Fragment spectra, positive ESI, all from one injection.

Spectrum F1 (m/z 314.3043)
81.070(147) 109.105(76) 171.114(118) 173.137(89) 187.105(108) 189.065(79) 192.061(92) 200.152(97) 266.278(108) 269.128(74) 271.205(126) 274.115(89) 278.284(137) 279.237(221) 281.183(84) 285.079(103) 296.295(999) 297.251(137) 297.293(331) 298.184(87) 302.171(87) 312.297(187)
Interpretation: Ion C19H40NO2+, likely [M+H]+ of C19H39NO2; structure open. Elutes at 436 s.

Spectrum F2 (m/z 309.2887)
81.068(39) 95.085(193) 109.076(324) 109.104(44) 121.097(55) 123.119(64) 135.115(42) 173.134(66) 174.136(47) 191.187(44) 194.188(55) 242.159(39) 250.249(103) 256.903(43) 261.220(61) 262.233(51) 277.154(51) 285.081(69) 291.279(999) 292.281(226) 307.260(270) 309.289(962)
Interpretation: Ion C19H37N2O+, likely [M+H]+ of C19H36N2O; structure open. Elutes at 422 s.
Annotated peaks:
95.085 C7H11+
109.076 C6H9N2+
194.188 C13H24N+
291.279 C19H35N2+ loss of H2O
309.289 precursor

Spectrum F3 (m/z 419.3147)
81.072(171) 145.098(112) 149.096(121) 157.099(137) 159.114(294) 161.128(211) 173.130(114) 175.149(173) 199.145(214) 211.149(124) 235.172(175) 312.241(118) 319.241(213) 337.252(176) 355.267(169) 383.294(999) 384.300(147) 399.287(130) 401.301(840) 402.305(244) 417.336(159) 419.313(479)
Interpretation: Ion C26H43O4+, likely [M+H]+ of C26H42O4; structure open. Likely class: Steroids and steroid derivatives. Elutes at 422 s.
Annotated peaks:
149.096 C10H13O+
157.099 C12H13+
173.130 C13H17+
211.149 C16H19+
319.241 C24H31+
337.252 C24H33O+ loss of C2H10O3
383.294 C26H39O2+ loss of 2 H2O
401.301 C26H41O3+ loss of H2O
419.313 precursor

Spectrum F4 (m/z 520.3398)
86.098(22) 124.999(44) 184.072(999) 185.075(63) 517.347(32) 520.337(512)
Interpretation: Ion C26H51NO7P+, likely [M+H]+ of C26H50NO7P; structure open. Likely class: Glycerophospholipids. A better scan would help confirm this. Elutes at 423 s.
Annotated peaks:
124.999 C2H6O4P+
184.072 C5H15NO4P+
520.337 precursor

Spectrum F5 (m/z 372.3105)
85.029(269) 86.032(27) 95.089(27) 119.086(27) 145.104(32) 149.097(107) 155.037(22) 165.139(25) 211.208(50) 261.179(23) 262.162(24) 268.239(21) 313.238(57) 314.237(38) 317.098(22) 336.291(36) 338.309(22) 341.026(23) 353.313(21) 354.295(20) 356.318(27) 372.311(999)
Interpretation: Ion formula probably C21H42NO4+. Likely class: Fatty Acyls. Elutes at 425 s.
Annotated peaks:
85.029 C4H5O2+
119.086 C9H11+
313.238 C18H33O4+ loss of C3H9N
336.291 C21H38NO2+ loss of 2 H2O
372.311 precursor

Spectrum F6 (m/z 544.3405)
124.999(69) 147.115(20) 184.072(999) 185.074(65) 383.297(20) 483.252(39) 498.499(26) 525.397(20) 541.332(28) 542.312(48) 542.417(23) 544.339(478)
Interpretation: Tentatively the lipid LPC 20:4 (C28H50NO7P, [M+H]+). A better scan would help confirm this. Elutes at 429 s.
Annotated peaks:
124.999 C2H6O4P+
184.072 C5H15NO4P+
544.339 precursor

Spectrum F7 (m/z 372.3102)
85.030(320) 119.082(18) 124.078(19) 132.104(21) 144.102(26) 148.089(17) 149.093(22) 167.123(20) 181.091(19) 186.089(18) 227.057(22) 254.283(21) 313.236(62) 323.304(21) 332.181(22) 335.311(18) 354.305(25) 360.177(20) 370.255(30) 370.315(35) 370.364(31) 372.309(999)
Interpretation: The ion is C21H42NO4+. Elutes at 424 s.

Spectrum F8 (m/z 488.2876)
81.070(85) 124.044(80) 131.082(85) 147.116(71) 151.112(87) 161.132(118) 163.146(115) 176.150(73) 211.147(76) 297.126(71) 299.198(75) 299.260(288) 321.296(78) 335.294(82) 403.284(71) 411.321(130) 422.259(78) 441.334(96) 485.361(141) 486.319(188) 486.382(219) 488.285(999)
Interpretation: Small ions: 161.132 C12H17+, 151.112 C10H15O+, 147.116 C11H15+, 81.070 C6H9+. Elutes at 428 s.

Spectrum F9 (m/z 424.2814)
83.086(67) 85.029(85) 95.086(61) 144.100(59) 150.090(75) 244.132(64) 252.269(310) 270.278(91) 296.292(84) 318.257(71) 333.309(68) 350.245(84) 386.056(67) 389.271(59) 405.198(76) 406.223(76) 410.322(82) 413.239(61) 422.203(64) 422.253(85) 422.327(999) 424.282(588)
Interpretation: Ion formula probably C20H43NO6P+. A better scan would help confirm this. Elutes at 437 s.

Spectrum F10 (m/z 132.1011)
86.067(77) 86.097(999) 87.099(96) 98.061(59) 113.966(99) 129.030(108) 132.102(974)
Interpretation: Tentatively Leucine, CC(C)CC(N)C(=O)O or a related isomer (C6H13NO2, [M+H]+). Likely class: Carboxylic acids and derivatives. A better scan would help confirm this. Elutes at 433 s.
Annotated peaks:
86.097 C5H12N+ loss of CH2O2
132.102 precursor
Possible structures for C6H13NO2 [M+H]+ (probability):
56% Leucine, CC(C)CC(N)C(=O)O
6% Isoleucine, CCC(C)C(N)C(=O)O
38% other

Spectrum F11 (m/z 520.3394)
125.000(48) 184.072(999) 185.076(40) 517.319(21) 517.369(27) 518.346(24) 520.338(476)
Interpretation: Ion C26H51NO7P+, likely [M+H]+ of C26H50NO7P; structure open. Likely class: Glycerophospholipids. A better scan would help confirm this. Elutes at 425 s.
Annotated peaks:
125.000 C2H6O4P+
184.072 C5H15NO4P+
520.338 precursor

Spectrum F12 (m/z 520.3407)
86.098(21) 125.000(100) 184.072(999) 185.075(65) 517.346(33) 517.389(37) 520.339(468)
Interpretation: Ion C26H51NO7P+, likely [M+H]+ of C26H50NO7P; structure open. A better scan would help confirm this. Elutes at 422 s.
Annotated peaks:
125.000 C2H6O4P+
184.072 C5H15NO4P+
520.339 precursor

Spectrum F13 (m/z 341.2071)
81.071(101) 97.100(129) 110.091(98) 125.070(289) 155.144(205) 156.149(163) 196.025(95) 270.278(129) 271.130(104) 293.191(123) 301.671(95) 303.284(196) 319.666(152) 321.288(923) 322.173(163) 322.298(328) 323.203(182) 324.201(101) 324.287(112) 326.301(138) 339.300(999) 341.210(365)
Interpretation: Small ions: 155.144 C10H19O+, 97.100 C7H13+. Elutes at 437 s.

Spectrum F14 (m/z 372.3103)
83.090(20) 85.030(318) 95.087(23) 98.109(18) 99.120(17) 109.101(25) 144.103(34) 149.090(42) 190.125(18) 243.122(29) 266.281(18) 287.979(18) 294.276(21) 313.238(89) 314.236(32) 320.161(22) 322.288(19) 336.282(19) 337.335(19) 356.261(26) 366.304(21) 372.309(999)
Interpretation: The ion is C21H42NO4+. A better scan would help confirm this. Elutes at 422 s.

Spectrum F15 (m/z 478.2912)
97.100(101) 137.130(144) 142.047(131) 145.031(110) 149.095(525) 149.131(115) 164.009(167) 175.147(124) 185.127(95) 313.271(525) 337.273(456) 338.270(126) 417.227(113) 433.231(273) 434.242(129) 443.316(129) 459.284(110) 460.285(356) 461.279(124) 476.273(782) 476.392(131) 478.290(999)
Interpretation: The ion is C23H45NO7P+. A better scan would help confirm this. Elutes at 436 s.

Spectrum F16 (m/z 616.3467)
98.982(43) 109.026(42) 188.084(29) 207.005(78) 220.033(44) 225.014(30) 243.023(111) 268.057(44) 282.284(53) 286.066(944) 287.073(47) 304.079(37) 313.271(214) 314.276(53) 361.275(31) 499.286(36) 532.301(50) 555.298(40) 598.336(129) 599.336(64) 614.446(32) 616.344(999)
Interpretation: Ion C27H55NO12P+, likely [M+H]+ of C27H54NO12P; structure open. Likely class: Glycerophospholipids. Elutes at 426 s.
Annotated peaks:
268.057 C8H15NO7P+
287.073 C12H15O8+
313.271 C19H37O3+
532.301 C26H47NO8P+ loss of CH8O4
598.336 C27H53NO11P+ loss of H2O
616.344 precursor

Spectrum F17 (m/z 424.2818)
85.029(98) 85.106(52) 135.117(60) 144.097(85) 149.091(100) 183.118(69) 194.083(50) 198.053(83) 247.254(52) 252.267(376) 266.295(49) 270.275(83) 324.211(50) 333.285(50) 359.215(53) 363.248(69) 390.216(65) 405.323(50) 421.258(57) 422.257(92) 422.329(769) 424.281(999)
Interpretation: Ion formula probably C20H43NO6P+. A better scan would help confirm this. Elutes at 434 s.

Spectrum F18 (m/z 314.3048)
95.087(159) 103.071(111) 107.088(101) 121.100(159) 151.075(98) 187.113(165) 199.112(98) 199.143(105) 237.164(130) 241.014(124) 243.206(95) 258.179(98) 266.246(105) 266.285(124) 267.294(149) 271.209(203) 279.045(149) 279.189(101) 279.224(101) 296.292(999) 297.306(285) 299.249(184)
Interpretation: Ion formula probably C19H40NO2+. Elutes at 437 s.

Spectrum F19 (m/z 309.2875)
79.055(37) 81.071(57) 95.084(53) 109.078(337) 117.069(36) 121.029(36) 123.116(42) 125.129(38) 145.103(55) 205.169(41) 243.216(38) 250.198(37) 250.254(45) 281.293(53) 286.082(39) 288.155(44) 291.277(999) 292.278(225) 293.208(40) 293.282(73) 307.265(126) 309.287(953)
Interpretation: Ion C19H37N2O+, likely [M+H]+ of C19H36N2O; structure open. A better scan would help confirm this. Elutes at 424 s.
Annotated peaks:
81.071 C6H9+
95.084 C7H11+
123.116 C9H15+
281.293 C18H37N2+ loss of CO
291.277 C19H35N2+ loss of H2O
309.287 precursor

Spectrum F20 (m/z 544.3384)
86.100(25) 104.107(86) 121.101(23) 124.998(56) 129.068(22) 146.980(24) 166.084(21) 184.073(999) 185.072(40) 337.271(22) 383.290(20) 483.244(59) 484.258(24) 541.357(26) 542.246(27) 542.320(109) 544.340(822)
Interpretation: Tentatively the lipid LPC 20:4 (C28H50NO7P, [M+H]+). Elutes at 432 s.
Annotated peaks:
104.107 C5H14NO+
184.073 C5H15NO4P+
544.340 precursor

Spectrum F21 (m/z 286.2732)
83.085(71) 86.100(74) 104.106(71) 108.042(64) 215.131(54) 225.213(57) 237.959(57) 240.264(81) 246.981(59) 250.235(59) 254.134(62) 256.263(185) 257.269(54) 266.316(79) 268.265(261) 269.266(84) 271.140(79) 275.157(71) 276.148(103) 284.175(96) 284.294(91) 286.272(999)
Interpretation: The ion is C17H36NO2+. Elutes at 425 s.

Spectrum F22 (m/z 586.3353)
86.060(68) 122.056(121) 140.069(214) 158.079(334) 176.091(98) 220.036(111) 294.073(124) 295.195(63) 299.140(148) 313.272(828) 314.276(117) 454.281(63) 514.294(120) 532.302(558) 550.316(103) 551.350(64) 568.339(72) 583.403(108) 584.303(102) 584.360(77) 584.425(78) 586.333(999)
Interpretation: Ion C26H53NO11P+, likely [M+H]+ of C26H52NO11P; structure open. Likely class: Glycerophospholipids. Elutes at 438 s.
Annotated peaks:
86.060 C4H8NO+
140.069 C7H10NO2+
176.091 C7H14NO4+
220.036 C7H11NO5P+
313.272 C19H37O3+
454.281 C24H40NO7+
514.294 C26H45NO7P+ loss of H8O4
532.302 C26H47NO8P+ loss of 3 H2O
586.333 precursor

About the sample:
Sample origin: Mus musculus
Instrument: maXis
Preparation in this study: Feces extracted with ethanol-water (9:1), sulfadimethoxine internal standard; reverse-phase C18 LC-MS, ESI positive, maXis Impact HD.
Time: 5 months
Method: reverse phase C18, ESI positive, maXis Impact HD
Material: feces
Extract: ethanol-water (9:1)
Strain: FVB
Antibiotics: none
Health: FVB, NASH driven HCC
Treatment: high-fat diet
Title: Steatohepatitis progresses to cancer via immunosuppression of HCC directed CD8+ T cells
